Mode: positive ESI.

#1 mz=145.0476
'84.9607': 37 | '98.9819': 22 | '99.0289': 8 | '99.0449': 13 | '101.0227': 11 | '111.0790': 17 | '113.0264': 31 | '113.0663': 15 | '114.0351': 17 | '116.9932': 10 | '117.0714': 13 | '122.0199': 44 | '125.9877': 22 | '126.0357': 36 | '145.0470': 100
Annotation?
Small ions: 101.0227 C4H5O3+. Elutes at 0.8 min.

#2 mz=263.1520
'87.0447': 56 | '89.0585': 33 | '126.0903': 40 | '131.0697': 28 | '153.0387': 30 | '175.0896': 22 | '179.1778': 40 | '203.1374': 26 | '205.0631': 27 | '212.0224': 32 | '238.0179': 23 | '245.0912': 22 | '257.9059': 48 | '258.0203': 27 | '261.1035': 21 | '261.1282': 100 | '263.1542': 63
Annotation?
Small ions: 89.0585 C4H9O2+, 87.0447 C4H7O2+. Elutes at 2.3 min.

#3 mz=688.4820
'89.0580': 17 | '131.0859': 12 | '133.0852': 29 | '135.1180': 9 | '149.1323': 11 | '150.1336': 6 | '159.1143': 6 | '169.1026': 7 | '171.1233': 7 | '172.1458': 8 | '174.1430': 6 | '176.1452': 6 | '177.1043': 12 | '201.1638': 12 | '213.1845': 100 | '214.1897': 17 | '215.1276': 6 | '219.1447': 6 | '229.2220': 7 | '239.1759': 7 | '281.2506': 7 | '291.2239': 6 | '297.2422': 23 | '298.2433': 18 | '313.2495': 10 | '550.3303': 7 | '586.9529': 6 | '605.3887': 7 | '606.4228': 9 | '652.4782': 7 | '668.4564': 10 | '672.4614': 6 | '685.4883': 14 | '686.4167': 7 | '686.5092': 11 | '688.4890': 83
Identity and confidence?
Small ions: 171.1233 C7H15N4O+, 149.1323 C11H17+, 131.0859 C10H11+. Elutes at 6.0 min.

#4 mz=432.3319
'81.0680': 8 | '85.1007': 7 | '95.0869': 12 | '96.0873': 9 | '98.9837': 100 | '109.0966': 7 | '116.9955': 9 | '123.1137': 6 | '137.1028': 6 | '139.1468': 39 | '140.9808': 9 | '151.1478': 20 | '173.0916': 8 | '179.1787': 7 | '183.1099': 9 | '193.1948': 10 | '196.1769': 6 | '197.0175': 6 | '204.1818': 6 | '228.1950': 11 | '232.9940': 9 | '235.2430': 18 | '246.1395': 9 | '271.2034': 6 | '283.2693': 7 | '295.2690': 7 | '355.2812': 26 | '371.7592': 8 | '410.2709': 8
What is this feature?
Small ions: 173.0916 C7H13N2O3+, 151.1478 C11H19+, 85.1007 C6H13+. Elutes at 7.3 min.

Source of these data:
Source: Homo sapiens
MS platform: maXis
Study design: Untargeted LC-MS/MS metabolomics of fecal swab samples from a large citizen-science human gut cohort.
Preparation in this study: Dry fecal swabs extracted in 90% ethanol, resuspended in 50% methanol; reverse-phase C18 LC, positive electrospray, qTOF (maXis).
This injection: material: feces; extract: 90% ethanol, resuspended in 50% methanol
Dataset: AmericanGut3K dataset
